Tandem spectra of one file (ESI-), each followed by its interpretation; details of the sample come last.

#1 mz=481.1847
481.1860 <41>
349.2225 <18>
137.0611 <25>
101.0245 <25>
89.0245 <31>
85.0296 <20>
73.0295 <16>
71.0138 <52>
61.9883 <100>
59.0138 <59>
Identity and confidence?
Low-mass fragments fit 137.0611 C8H9O2-, 101.0245 C4H5O3-, 89.0245 C3H5O3-, 85.0296 C4H5O2-, 73.0295 C3H5O2-, 71.0138 C3H3O2-, 59.0138 C2H3O2-. Candidate ion formulas, none certain: C23H33N2O5S2- 0.10. CE 27.5.

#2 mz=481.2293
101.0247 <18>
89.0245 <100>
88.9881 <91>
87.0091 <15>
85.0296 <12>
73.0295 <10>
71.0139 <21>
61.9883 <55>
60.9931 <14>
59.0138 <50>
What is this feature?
Best ion formula, uncertain: C21H37O12-. (p = 0.82). CE 27.5.
Annotated peaks: 59.0138 C2H3O2- | 60.9931 CHO3- | 71.0139 C3H3O2- | 73.0295 C3H5O2- | 85.0296 C4H5O2- | 87.0091 C3H3O3- | 88.9881 C2HO4- | 89.0245 C3H5O3- | 101.0247 C4H5O3-

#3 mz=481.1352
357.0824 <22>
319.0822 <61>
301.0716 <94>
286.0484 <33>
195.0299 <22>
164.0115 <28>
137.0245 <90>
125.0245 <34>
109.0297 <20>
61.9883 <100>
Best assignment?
The ion is C22H25O12-. Class: Flavonoids. (p = 1.00). CE 27.5.
Annotated peaks: 109.0297 C6H5O2- | 125.0245 C6H5O3- | 137.0245 C7H5O3- | 195.0299 C9H7O5- | 286.0484 C15H10O6-• | 301.0716 C16H13O6- (C6H12O6 lost) | 319.0822 C16H15O7- (C6H10O5 lost)

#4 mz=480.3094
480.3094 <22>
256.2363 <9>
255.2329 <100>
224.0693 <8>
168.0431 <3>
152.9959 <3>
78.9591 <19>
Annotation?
C23H47NO7P-; most likely C23H48NO7P as [M-H]-. No structure assigned. Class: Glycerophospholipids. (p = 0.99). CE 27.5.
Annotated peaks: 78.9591 O3P- | 224.0693 C7H15NO5P- | 255.2329 C16H31O2- | 480.3094 C23H47NO7P- precursor
Ranked candidates for C23H48NO7P [M-H]-: CCCCCCCCCCCCCCCC(=O)OCC(O)COP(=O)(O)OCCN(C)C, p=0.30 | none of these, p=0.70

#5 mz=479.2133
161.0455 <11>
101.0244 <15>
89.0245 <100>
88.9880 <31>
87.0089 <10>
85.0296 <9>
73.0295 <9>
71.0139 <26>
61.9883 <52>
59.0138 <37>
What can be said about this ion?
Best ion formula, uncertain: C21H35O12-. (p = 0.85). CE 27.5.
Annotated peaks: 59.0138 C2H3O2- | 71.0139 C3H3O2- | 73.0295 C3H5O2- | 85.0296 C4H5O2- | 87.0089 C3H3O3- | 88.9880 C2HO4- | 89.0245 C3H5O3- | 101.0244 C4H5O3- | 161.0455 C6H9O5-

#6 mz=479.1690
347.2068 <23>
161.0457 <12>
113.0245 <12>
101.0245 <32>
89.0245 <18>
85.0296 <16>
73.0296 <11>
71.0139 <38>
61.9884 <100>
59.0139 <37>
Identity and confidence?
Low-mass fragments fit 161.0457 C6H9O5-, 113.0245 C5H5O3-, 101.0245 C4H5O3-, 89.0245 C3H5O3-, 85.0296 C4H5O2-, 73.0296 C3H5O2-, 71.0139 C3H3O2-, 59.0139 C2H3O2-. Candidate ion formulas, none certain: C23H31N2O5S2- 0.16. CE 27.5.

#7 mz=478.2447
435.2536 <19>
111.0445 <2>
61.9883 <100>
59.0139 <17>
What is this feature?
Best ion formula, uncertain: C25H36NO8-. (p = 0.53). CE 27.5.
Annotated peaks: 59.0139 C2H3O2-

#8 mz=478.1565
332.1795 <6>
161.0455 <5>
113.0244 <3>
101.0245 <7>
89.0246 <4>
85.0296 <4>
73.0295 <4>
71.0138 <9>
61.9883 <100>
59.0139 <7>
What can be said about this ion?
Low-mass fragments fit 101.0245 C4H5O3-, 71.0138 C3H3O2-, 59.0139 C2H3O2-. CE 27.5.

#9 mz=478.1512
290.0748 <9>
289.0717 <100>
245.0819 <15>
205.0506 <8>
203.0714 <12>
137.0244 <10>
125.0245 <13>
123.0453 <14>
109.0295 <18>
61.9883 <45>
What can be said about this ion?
Best ion formula, uncertain: C26H24NO8-. (p = 0.77). CE 27.5.
Annotated peaks: 109.0295 C6H5O2- | 123.0453 C7H7O2- | 125.0245 C6H5O3- | 137.0244 C7H5O3- | 203.0714 C12H11O3- | 205.0506 C11H9O4- | 245.0819 C14H13O4- | 289.0717 C15H13O6- (C11H11NO2 lost)

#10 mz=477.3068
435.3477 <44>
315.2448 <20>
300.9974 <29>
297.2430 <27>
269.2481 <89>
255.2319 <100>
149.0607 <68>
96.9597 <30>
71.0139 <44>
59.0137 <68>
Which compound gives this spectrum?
Best ion formula, uncertain: C24H45O9-. CE 27.5.

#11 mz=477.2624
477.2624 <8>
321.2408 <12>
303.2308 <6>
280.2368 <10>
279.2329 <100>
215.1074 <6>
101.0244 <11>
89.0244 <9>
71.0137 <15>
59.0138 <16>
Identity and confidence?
Low-mass fragments fit 101.0244 C4H5O3-, 89.0244 C3H5O3-, 71.0137 C3H3O2-, 59.0138 C2H3O2-. CE 27.5.

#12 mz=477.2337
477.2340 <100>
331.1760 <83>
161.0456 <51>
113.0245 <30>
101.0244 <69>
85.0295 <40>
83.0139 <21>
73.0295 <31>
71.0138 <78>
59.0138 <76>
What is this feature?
The ion is C22H37O11-. Class: Prenol lipids. (p = 1.00). CE 27.5.
Annotated peaks: 59.0138 C2H3O2- | 71.0138 C3H3O2- | 73.0295 C3H5O2- | 83.0139 C4H3O2- | 85.0295 C4H5O2- | 101.0244 C4H5O3- | 113.0245 C5H5O3- | 161.0456 C6H9O5- | 477.2340 C22H37O11- precursor

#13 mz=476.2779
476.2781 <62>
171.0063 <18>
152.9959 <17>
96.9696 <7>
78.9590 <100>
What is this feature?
Likely GP-NAE 18:2, CCCCCC=CCC=CCCCCCCCC(=O)NCCOP(=O)(O)OCC(O)CO or a close isomer (C23H44NO7P, [M-H]-). (p = 0.78). CE 27.5.
Annotated peaks: 78.9590 O3P- | 96.9696 H2O4P- | 152.9959 C3H6O5P- | 171.0063 C3H8O6P- | 476.2781 C23H43NO7P- precursor
Ranked candidates for C23H44NO7P [M-H]-: GP-NAE 18:2, CCCCCC=CCC=CCCCCCCCC(=O)NCCOP(=O)(O)OCC(O)CO, p=0.78 | none of these, p=0.22

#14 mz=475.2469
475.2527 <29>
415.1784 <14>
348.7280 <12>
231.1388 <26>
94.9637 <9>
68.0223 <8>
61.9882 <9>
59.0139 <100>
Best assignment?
Low-mass fragments fit 59.0139 C2H3O2-. CE 27.5.

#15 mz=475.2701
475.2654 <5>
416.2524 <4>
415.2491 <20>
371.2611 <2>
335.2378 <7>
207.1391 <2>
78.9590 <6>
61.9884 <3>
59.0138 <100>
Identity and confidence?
Mass differences fit C2H4O2 to 415.2491. Low-mass fragments fit 59.0138 C2H3O2-. CE 27.5.

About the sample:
Species named by the depositors: Laurus nobilis
Acquired on: Q Exactive
Project: Reference metabolome of Laurus nobilis, several tissues, redundant spectra removed
